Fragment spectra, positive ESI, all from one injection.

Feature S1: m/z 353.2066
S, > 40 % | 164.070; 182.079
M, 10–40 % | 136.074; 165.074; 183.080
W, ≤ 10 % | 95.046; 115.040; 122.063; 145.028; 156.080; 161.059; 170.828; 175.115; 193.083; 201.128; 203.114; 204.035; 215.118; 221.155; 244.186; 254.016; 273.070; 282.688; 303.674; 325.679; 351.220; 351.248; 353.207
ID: Best ion formula, uncertain: C18H29N2O5+. RT 3.5 min.

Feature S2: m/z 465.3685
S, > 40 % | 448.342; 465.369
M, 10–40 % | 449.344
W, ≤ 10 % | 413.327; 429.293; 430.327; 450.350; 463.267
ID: Best ion formula, uncertain: C27H49N2O4+. A better scan would help confirm this. RT 3.5 min.
Peak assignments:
m/z 448.342 C27H46NO4+ (NH3 lost)
m/z 465.369 C27H49N2O4+ precursor

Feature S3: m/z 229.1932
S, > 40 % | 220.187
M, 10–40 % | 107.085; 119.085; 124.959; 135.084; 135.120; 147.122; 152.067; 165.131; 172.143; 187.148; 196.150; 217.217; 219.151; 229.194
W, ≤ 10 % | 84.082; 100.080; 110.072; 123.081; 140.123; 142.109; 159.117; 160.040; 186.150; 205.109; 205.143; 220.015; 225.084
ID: Low-mass fragments fit 159.117 C12H15+, 119.085 C9H11+, 107.085 C8H11+. Formula: undetermined. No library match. RT 3.7 min.

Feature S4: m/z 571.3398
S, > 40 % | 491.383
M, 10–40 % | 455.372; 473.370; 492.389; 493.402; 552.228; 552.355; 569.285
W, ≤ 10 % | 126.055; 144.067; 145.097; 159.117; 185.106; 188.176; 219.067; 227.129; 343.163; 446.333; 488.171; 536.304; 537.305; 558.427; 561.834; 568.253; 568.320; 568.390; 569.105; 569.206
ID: Precursor loses SO3 to 491.383. Low-mass fragments fit 159.117 C12H15+, 145.097 C6H13N2O2+, 126.055 C6H8NO2+. Formula: undetermined. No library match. RT 3.7 min.

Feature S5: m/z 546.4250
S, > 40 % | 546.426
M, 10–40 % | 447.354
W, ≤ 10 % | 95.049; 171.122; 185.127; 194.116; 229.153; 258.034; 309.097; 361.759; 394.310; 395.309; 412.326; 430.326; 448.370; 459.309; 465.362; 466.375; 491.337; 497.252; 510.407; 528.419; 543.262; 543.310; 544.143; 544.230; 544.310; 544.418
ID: Low-mass fragments fit 95.049 C6H7O+. Formula: undetermined. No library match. RT 3.9 min.

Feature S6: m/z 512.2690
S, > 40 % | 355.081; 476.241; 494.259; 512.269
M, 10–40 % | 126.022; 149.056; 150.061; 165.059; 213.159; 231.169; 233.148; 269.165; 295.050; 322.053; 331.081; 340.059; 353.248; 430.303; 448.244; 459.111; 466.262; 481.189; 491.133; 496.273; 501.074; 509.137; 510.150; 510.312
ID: Best ion formula, uncertain: C26H42NO7S+. A better scan would help confirm this. Much of the strong signal is not assigned to this ion. RT 3.9 min.

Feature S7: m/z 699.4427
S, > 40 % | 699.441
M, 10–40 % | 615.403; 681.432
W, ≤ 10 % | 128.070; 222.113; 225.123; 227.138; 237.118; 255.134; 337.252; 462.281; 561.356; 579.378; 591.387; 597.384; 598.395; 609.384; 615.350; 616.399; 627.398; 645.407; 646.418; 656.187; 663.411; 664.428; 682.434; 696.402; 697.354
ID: Precursor loses H2O to 681.432. Formula: undetermined. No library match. RT 3.9 min.

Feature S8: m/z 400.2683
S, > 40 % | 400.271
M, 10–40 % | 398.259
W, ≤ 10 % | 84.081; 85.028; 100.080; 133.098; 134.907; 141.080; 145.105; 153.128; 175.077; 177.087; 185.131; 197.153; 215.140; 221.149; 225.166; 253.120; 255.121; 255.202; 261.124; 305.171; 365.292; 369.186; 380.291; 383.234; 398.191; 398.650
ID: Low-mass fragments fit 85.028 C4H5O2+, 84.081 C5H10N+. Commonly read as 84.081 (lysine or pipecolate immonium), though other structures fit. Formula: undetermined. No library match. RT 3.9 min.

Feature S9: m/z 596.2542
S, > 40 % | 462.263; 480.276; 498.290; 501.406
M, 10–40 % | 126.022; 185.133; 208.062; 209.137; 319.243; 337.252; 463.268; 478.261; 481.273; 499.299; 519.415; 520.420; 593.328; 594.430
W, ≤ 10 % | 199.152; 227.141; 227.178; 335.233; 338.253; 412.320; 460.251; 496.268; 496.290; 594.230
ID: Tentatively 3-Sulfocholyltaurine, CC(CCC(=O)NCCS(=O)(=O)O)C1CCC2C3C(O)CC4CC(OS(=O)(=O)O)CCC4(C)C3CC(O)C12C or a related isomer (C26H45NO10S2, [M+H]+). Likely class: Steroids and steroid derivatives. RT 4.0 min.
Peak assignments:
m/z 126.022 C2H8NO3S+
m/z 185.133 C14H17+
m/z 199.152 C12H23S+
m/z 319.243 C24H31+
m/z 337.252 C24H33O+
m/z 496.290 C26H42NO8+ (H4O2S2 lost)
m/z 498.290 C26H44NO6S+ (H2O4S lost)
Possible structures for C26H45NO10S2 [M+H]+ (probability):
3-Sulfocholyltaurine, CC(CCC(=O)NCCS(=O)(=O)O)C1CCC2C3C(O)CC4CC(OS(=O)(=O)O)CCC4(C)C3CC(O)C12C, p=0.32
CC(CCC(=O)NCCS(=O)(=O)O)C1CCC2C3C(OS(=O)(=O)O)CC4CC(O)CCC4(C)C3CC(O)C12C, p=0.07
CC(CCC(=O)NCCS(=O)(=O)O)C1CCC2C3C(OS(=O)(=O)O)C(O)C4CC(O)CCC4(C)C3CCC12C, p=0.03
not listed, p=0.58

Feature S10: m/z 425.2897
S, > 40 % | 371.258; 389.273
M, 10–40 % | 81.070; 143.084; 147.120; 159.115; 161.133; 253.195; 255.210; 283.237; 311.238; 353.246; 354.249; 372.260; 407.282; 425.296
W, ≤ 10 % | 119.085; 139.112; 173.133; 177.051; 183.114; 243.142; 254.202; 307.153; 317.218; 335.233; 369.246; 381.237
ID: The ion is C24H41O6+. Another ion of the same compound would help confirm this. RT 4.3 min.

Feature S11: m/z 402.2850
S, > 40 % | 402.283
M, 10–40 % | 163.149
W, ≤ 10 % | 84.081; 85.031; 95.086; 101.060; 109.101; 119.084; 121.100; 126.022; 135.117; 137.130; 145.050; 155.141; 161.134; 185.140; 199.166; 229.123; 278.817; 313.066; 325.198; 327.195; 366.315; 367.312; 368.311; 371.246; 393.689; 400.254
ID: Low-mass fragments fit 135.117 C10H15+, 109.101 C8H13+, 101.060 C5H9O2+, 95.086 C7H11+, 84.081 C5H10N+. Commonly read as 84.081 (lysine or pipecolate immonium), though other structures fit. Formula: undetermined. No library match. RT 4.3 min.

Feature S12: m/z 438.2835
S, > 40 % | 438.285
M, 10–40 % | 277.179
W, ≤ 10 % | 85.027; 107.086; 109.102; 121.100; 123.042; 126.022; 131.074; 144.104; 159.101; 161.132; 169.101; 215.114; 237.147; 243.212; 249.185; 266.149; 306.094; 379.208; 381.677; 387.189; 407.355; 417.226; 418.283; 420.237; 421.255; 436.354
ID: Best ion formula, uncertain: C24H40NO6+. A better scan would help confirm this. RT 4.4 min.

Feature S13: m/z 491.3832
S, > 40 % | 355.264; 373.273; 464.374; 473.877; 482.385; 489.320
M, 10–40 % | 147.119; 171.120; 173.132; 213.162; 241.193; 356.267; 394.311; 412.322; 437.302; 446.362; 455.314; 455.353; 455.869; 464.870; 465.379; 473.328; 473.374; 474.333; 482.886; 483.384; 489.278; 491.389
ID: Precursor loses H2O to 473.374, HCN to 464.374, CH3NO to 446.362. Low-mass fragments fit 173.132 C13H17+. Formula: undetermined. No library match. RT 4.4 min.

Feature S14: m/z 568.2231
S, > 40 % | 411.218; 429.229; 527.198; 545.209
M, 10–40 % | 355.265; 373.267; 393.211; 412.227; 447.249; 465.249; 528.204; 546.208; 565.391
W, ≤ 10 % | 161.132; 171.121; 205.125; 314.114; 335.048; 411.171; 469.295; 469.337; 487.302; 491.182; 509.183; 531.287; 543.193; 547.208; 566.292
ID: Low-mass fragments fit 161.132 C12H17+. Formula: undetermined. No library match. RT 4.5 min.

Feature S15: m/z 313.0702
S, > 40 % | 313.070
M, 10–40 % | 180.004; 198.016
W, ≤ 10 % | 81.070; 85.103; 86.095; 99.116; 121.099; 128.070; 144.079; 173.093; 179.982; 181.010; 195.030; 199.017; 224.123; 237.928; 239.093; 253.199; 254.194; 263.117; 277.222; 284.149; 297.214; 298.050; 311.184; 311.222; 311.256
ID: The ion is C17H13O6+. RT 4.5 min.

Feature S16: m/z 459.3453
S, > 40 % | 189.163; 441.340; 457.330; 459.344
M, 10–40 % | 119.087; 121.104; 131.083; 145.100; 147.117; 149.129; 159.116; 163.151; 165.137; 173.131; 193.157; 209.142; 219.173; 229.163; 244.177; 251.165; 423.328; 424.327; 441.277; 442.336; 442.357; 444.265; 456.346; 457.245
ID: The ion is C29H47O4+. RT 4.5 min.

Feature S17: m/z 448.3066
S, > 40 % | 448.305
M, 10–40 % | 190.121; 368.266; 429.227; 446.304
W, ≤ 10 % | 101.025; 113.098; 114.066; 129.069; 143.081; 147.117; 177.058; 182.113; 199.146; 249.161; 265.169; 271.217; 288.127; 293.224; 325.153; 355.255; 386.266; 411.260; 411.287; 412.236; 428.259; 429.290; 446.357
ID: Low-mass fragments fit 147.117 C11H15+, 143.081 C6H11N2O2+, 129.069 C10H9+. Formula: undetermined. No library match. RT 4.5 min.

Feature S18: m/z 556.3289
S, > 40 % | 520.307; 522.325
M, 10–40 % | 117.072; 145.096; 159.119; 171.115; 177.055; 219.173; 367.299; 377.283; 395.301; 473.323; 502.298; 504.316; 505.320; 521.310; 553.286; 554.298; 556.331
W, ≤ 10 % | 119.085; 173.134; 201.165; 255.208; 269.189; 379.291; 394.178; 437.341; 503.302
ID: Best ion formula, uncertain: C29H50NO7S+. Likely class: Steroids and steroid derivatives. RT 4.6 min.
Peak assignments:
m/z 119.085 C9H11+
m/z 177.055 C10H9O3+
m/z 219.173 C15H23O+
m/z 269.189 C19H25O+
m/z 367.299 C26H39O+
m/z 377.283 C27H37O+
m/z 395.301 C20H43O7+
m/z 473.323 C29H45O5+ (H5NO2S lost)
m/z 502.298 C29H44NO4S+ (3 H2O lost)
m/z 520.307 C29H46NO5S+ (2 H2O lost)
m/z 556.331 C29H50NO7S+ precursor

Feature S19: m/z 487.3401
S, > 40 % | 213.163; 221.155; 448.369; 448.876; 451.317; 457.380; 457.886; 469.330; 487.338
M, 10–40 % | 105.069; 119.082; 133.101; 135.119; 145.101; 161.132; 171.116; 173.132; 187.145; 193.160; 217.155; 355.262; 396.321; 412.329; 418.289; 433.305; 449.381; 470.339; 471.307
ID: The ion is C30H47O5+. RT 4.6 min.

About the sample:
MS platform: maXis
Run type: pooled QC
Study: CalTech murine model autism study
Keywords: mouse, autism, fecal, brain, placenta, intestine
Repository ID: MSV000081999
